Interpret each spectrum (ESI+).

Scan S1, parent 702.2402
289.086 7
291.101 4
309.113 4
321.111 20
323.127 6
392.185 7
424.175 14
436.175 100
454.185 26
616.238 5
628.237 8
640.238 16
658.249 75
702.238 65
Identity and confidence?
Tentative composition C34H40NO15+. Estimated probability 0.83. It comes off at 4.0 min.
Assigned peaks: 289.086 C19H13O3+; 291.101 C19H15O3+; 309.113 C19H17O4+; 321.111 C20H17O4+; 323.127 C20H19O4+; 392.185 C24H26NO4+; 424.175 C24H26NO6+; 436.175 C25H26NO6+; 454.185 C25H28NO7+; 616.238 C31H38NO12+ (loss of C3H2O3); 640.238 C33H38NO12+ (loss of CH2O3); 658.249 C33H40NO13+ (loss of CO2); 702.238 precursor

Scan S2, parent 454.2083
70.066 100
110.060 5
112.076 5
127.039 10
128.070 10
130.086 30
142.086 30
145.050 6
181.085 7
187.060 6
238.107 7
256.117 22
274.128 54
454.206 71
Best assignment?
Low-mass fragments fit 127.039 C6H7O3+, 112.076 C6H10NO+, 110.060 C6H8NO+, 70.066 C4H8N+. Tentative formulas, best first: C22H32NO9+ (92% of fragment height). It comes off at 4.0 min.

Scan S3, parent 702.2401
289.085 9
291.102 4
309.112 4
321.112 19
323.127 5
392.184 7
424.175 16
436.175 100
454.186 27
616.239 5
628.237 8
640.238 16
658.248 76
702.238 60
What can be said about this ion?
Tentative composition C34H40NO15+. Estimated probability 0.83. It comes off at 4.0 min.
Assigned peaks: 289.085 C19H13O3+; 291.102 C19H15O3+; 309.112 C19H17O4+; 321.112 C20H17O4+; 323.127 C20H19O4+; 424.175 C24H26NO6+; 436.175 C25H26NO6+; 454.186 C25H28NO7+; 616.239 C31H38NO12+ (loss of C3H2O3); 640.238 C33H38NO12+ (loss of CH2O3); 658.248 C33H40NO13+ (loss of CO2); 702.238 precursor

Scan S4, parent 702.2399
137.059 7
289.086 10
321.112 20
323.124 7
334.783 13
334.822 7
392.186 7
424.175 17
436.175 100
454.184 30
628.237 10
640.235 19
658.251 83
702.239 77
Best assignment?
Tentative composition C34H40NO15+. Estimated probability 0.83. It comes off at 4.1 min.
Assigned peaks: 137.059 C8H9O2+; 289.086 C19H13O3+; 321.112 C20H17O4+; 392.186 C24H26NO4+; 424.175 C24H26NO6+; 436.175 C25H26NO6+; 658.251 C33H40NO13+ (loss of CO2); 702.239 precursor

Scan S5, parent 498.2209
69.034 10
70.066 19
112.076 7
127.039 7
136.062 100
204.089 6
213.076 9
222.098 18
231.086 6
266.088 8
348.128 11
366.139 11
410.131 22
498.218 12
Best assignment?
Low-mass fragments fit 127.039 C6H7O3+, 112.076 C6H10NO+, 70.066 C4H8N+, 69.034 C4H5O+. It comes off at 4.1 min.

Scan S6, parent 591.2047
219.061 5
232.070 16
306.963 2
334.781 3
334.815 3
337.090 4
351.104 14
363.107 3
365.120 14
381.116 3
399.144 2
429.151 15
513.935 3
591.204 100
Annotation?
Tentatively Citrusin B, COc1cc(C(O)C(CO)Oc2c(OC)cc(C=CCO)cc2OC)ccc1OC1OC(CO)C(O)C(O)C1O or a related isomer (C27H36O13, [M+Na]+). Estimated probability 0.59. It comes off at 4.1 min.
Possible structures for C27H36O13 [M+Na]+ (probability): Citrusin B, COc1cc(C(O)C(CO)Oc2c(OC)cc(C=CCO)cc2OC)ccc1OC1OC(CO)C(O)C(O)C1O (59%); none of these (41%)
Assigned peaks: 232.070 C11H13NaO4+•; 351.104 C15H20NaO8+; 365.120 C16H22NaO8+; 381.116 C16H22NaO9+; 429.151 C21H26NaO8+; 591.204 precursor

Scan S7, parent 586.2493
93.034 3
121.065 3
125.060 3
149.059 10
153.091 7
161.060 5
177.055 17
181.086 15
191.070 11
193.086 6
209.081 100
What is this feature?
Tentatively Citrusin B, COc1cc(C(O)C(CO)Oc2c(OC)cc(C=CCO)cc2OC)ccc1OC1OC(CO)C(O)C(O)C1O or a related isomer (C27H36O13, [M+NH4]+). Estimated probability 0.52. It comes off at 4.1 min.
Possible structures for C27H36O13 [M+NH4]+ (probability): Citrusin B, COc1cc(C(O)C(CO)Oc2c(OC)cc(C=CCO)cc2OC)ccc1OC1OC(CO)C(O)C(O)C1O (30%); Guaiacylglycerol beta-sinapyl ether 7-O-glucoside, COc1cc(C(OC2OC(CO)C(O)C(O)C2O)C(CO)Oc2c(OC)cc(C=CCO)cc2OC)ccc1O (11%); COc1cc(C(O)C(CO)Oc2c(OC)cc(C=CCOC3OC(CO)C(O)C(O)C3O)cc2OC)ccc1O (3%); none of these (56%)
Assigned peaks: 149.059 C9H9O2+; 153.091 C9H13O2+; 161.060 C10H9O2+; 177.055 C10H9O3+; 181.086 C10H13O3+; 191.070 C11H11O3+; 193.086 C11H13O3+; 209.081 C11H13O4+

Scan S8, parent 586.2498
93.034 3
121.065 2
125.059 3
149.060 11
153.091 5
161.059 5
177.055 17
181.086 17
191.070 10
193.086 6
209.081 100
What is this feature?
Tentatively Citrusin B, COc1cc(C(O)C(CO)Oc2c(OC)cc(C=CCO)cc2OC)ccc1OC1OC(CO)C(O)C(O)C1O or a related isomer (C27H36O13, [M+NH4]+). Estimated probability 0.52. It comes off at 4.1 min.
Possible structures for C27H36O13 [M+NH4]+ (probability): Citrusin B, COc1cc(C(O)C(CO)Oc2c(OC)cc(C=CCO)cc2OC)ccc1OC1OC(CO)C(O)C(O)C1O (30%); Guaiacylglycerol beta-sinapyl ether 7-O-glucoside, COc1cc(C(OC2OC(CO)C(O)C(O)C2O)C(CO)Oc2c(OC)cc(C=CCO)cc2OC)ccc1O (11%); COc1cc(C(O)C(CO)Oc2c(OC)cc(C=CCOC3OC(CO)C(O)C(O)C3O)cc2OC)ccc1O (3%); none of these (56%)
Assigned peaks: 149.060 C9H9O2+; 153.091 C9H13O2+; 161.059 C10H9O2+; 177.055 C10H9O3+; 181.086 C10H13O3+; 191.070 C11H11O3+; 193.086 C11H13O3+; 209.081 C11H13O4+

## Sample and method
Organism: Anethum foeniculum
Instrument: Orbitrap Fusion
Material: flower
Setting: botanical garden, adult live plants
Title: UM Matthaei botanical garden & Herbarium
